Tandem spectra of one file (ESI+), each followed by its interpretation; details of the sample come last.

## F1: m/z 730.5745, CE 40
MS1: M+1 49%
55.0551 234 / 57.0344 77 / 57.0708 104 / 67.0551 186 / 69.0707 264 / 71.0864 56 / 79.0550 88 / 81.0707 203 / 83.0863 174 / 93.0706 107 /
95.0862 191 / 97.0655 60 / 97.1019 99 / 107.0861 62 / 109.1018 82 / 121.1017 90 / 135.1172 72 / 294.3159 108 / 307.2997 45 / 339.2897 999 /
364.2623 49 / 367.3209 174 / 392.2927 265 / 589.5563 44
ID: Ion formula C41H81NO7P+; adduct and structure open. tR 6.8 min.

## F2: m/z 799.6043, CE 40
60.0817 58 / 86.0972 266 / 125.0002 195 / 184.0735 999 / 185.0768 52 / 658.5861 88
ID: Ion formula C45H85NO8P+; adduct and structure open. Likely class: Glycerophospholipids. What was isolated is the M+1 isotope of that ion. (p = 0.96) The spectrum may be mixed. tR 6.8 min.

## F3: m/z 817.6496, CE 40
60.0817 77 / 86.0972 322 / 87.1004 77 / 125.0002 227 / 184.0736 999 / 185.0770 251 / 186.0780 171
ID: Lipid PC 38:1 (C46H90NO8P, [M+H]+); chains and positions are not fixed. What was isolated is the M+1 isotope of that ion. (p = 0.92) The spectrum may be mixed. tR 6.8 min.

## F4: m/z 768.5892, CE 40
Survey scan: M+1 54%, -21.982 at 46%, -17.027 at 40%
55.0551 191 C4H7+ / 57.0343 92 C3H5O+ / 57.0708 99 C4H9+ / 67.0551 471 C5H7+ / 69.0348 63 C4H5O+ / 69.0707 193 C5H9+ / 71.0866 42 C5H11+ / 79.0550 280 C6H7+ / 81.0707 434 C6H9+ / 83.0863 119 C6H11+ /
86.0974 67 C5H12N+ / 91.0550 167 C7H7+ / 93.0706 321 C7H9+ / 95.0863 322 C7H11+ / 97.0658 63 C6H9O+ / 97.1020 58 C7H13+ / 105.0706 101 C8H9+ / 107.0860 141 C8H11+ / 109.1018 90 C8H13+ / 119.0865 41 C9H11+ /
121.1014 86 C9H13+ / 125.0006 58 C2H6O4P+ / 131.0861 44 C10H11+ / 135.1177 65 C10H15+ / 184.0735 248 C5H15NO4P+ / 294.3162 96 C20H40N+ / 307.3013 52 C21H39O+ / 363.2888 96 / 377.3055 999 / 378.2776 122 C23H38O4+• /
391.3215 426 / 392.2932 290 C24H40O4+• / 627.5544 66
ID: Tentative composition C44H83NO7P+. (p = 0.61). tR 6.8 min.

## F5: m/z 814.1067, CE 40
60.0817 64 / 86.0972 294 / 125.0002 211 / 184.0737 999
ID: By mass alone: 86.0972 C5H12N+, 60.0817 C3H10N+. The spectrum may be mixed. tR 6.8 min.

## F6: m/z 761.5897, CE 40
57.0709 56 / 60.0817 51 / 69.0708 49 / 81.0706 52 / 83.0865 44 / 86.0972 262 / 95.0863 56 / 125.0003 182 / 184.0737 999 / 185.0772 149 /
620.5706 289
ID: Ion formula C42H83NO8P+; adduct and structure open. Likely class: Glycerophospholipids. What was isolated is the M+1 isotope of that ion. (p = 0.94). tR 6.8 min.

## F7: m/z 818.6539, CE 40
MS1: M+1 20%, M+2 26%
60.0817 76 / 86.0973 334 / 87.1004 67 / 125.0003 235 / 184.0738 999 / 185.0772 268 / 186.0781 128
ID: Lipid PC 38:1 (C46H90NO8P, [M+H]+); chains and positions are not fixed. What was isolated is the M+2 isotope of that ion. (p = 0.92). tR 6.8 min.

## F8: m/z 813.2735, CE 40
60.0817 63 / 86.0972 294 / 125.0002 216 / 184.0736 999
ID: By mass alone: 86.0972 C5H12N+, 60.0817 C3H10N+. The spectrum may be mixed. tR 6.9 min.

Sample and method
Source: Homo sapiens
Acquired on: Thermo Q Exactive HF hybrid Orbitrap
Study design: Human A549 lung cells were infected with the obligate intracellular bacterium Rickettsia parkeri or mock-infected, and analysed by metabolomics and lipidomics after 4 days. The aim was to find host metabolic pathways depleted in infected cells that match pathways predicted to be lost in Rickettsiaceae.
Sample metadata: treatment: mock infection (DMEM only); strain: A549; material: A549 cells; time: 4 days
Project: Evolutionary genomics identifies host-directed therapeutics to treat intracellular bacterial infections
